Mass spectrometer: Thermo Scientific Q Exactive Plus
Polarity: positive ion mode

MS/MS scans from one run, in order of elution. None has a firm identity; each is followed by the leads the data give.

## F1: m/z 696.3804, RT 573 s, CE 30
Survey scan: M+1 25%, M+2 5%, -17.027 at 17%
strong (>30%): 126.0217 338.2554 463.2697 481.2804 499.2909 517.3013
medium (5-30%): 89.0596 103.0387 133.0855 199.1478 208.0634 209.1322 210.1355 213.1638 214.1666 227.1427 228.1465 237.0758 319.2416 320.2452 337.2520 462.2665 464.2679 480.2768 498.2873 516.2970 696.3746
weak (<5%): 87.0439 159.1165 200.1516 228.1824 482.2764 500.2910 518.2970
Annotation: Tentatively CC(CCC(=O)NCCS(=O)(=O)O)C1CCC2C3C(O)CC4CC(OC5OC(CO)C(O)C(O)C5O)CCC4(C)C3CC(O)C12C or a related isomer (C32H55NO12S, [M+NH4]+). The selected precursor is its M+1 isotope peak. (p = 0.52)

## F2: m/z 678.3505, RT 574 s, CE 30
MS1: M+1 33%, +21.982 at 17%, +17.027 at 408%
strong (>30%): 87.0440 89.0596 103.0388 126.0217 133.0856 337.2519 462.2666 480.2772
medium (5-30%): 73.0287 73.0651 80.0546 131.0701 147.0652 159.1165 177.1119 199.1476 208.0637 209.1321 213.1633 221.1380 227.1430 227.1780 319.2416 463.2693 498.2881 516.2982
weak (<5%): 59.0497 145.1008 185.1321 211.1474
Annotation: Likely formula C32H55NO12S ([M+H]+, ion C32H56NO12S+). (p = 0.74).
Candidates for C32H55NO12S [M+H]+, with the chance of each: CC(CCC(=O)NCCS(=O)(=O)O)C1CCC2C3C(O)CC4CC(OC5OC(CO)C(O)C(O)C5O)CCC4(C)C3CC(O)C12C, p=0.39; none of these, p=0.61
Peaks: 516.2982 = C26H46NO7S+; 498.2881 = C26H44NO6S+; 480.2772 = C26H42NO5S+; 337.2519 = C24H33O+; 319.2416 = C24H31+; 227.1430 = C16H19O+; 221.1380 = C10H21O5+; 213.1633 = C16H21+; 211.1474 = C16H19+; 209.1321 = C16H17+; 208.0637 = C7H14NO4S+; 199.1476 = C15H19+; 185.1321 = C14H17+; 177.1119 = C8H17O4+; 159.1165 = C12H15+; 147.0652 = C6H11O4+; 145.1008 = C11H13+; 131.0701 = C6H11O3+; 126.0217 = C2H8NO3S+; 103.0388 = C4H7O3+; 89.0596 = C4H9O2+; 87.0440 = C4H7O2+; 73.0651 = C4H9O+; 73.0287 = C3H5O2+; 59.0497 = C3H7O+

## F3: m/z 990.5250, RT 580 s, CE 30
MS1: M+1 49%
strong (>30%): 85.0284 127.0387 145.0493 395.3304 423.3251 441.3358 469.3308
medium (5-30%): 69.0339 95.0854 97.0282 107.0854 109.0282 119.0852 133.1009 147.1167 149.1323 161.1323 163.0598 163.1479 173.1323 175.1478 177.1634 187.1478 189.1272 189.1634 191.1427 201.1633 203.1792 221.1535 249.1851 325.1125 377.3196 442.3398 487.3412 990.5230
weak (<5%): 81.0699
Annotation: Tentatively CC1(C)CCC2(C(=O)OC3OC(COC4OC(CO)C(O)C(O)C4O)C(O)C(O)C3O)CCC3(C)C(=CCC4C5(C)CCC(OC6OC(CO)C(O)C(O)C6O)C(C)(C(=O)O)C5CCC43C)C2C1 or a related isomer (C48H76O20, [M+NH4]+). (p = 0.52).
Candidates for C48H76O20 [M+NH4]+, with the chance of each: CC1(C)CCC2(C(=O)OC3OC(COC4OC(CO)C(O)C(O)C4O)C(O)C(O)C3O)CCC3(C)C(=CCC4C5(C)CCC(OC6OC(CO)C(O)C(O)C6O)C(C)(C(=O)O)C5CCC43C)C2C1, p=0.09; CC1(C)CCC2(C(=O)OC3OC(COC4OC(CO)C(O)C(O)C4O)C(O)C(OC4OC(CO)C(O)C(O)C4O)C3O)CCC3(C)C(=CCC4C5(C)CCC(O)C(C)(C(=O)O)C5CCC43C)C2C1, p=0.08; none of these, p=0.83
Peaks: 990.5230 = precursor; 487.3412 = C30H47O5+; 469.3308 = C30H45O4+; 441.3358 = C29H45O3+; 423.3251 = C29H43O2+; 395.3304 = C28H43O+; 377.3196 = C28H41+; 325.1125 = C12H21O10+; 249.1851 = C16H25O2+; 221.1535 = C14H21O2+; 203.1792 = C15H23+; 201.1633 = C15H21+; 191.1427 = C13H19O+; 189.1634 = C14H21+; 189.1272 = C13H17O+; 187.1478 = C14H19+; 177.1634 = C13H21+; 175.1478 = C13H19+; 173.1323 = C13H17+; 163.1479 = C12H19+; 163.0598 = C6H11O5+; 161.1323 = C12H17+; 149.1323 = C11H17+; 147.1167 = C11H15+; 145.0493 = C6H9O4+; 127.0387 = C6H7O3+; 119.0852 = C9H11+; 109.0282 = C6H5O2+; 107.0854 = C8H11+; 97.0282 = C5H5O2+; 95.0854 = C7H11+; 85.0284 = C4H5O2+; 81.0699 = C6H9+; 69.0339 = C4H5O+

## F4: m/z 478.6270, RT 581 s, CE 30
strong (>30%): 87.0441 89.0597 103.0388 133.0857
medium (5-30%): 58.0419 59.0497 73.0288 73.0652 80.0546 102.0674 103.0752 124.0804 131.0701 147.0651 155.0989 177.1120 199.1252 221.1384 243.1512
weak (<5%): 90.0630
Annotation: Small ions: 147.0651 C6H11O4+, 131.0701 C6H11O3+, 103.0752 C5H11O2+, 103.0388 C4H7O3+, 89.0597 C4H9O2+, 87.0441 C4H7O2+, 73.0652 C4H9O+, 73.0288 C3H5O2+, 59.0497 C3H7O+. Often a marker: 89.0597 (polyethylene glycol unit); isomers are possible. The spectrum may be mixed.

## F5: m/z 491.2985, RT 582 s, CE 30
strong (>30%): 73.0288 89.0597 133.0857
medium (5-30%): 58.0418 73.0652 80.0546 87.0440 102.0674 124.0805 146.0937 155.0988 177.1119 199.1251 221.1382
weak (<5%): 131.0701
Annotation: Likely multiply charged ion. This ion alone may not settle the call. (p = 0.90) The spectrum may be mixed.

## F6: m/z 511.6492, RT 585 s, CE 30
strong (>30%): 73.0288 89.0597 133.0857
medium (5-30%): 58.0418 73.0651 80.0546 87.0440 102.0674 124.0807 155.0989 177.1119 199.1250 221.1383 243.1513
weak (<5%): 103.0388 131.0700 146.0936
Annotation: Likely multiply charged ion. This ion alone may not settle the call. (p = 0.90) The spectrum may be mixed.

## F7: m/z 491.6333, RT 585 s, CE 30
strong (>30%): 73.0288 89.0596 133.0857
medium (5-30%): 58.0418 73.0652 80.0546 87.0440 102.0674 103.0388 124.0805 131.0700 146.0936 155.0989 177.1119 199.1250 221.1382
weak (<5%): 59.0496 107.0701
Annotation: Small ions: 131.0700 C6H11O3+, 103.0388 C4H7O3+, 89.0596 C4H9O2+, 87.0440 C4H7O2+, 73.0652 C4H9O+, 73.0288 C3H5O2+. Often a marker: 89.0596 (polyethylene glycol unit); isomers are possible. The spectrum may be mixed.

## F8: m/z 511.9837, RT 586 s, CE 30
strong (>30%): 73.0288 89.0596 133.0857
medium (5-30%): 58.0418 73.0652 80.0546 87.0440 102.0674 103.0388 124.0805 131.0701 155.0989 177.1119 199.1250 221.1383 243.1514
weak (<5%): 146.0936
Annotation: Small ions: 131.0701 C6H11O3+, 103.0388 C4H7O3+, 89.0596 C4H9O2+, 87.0440 C4H7O2+, 73.0652 C4H9O+, 73.0288 C3H5O2+. Often a marker: 89.0596 (polyethylene glycol unit); isomers are possible. The spectrum may be mixed.
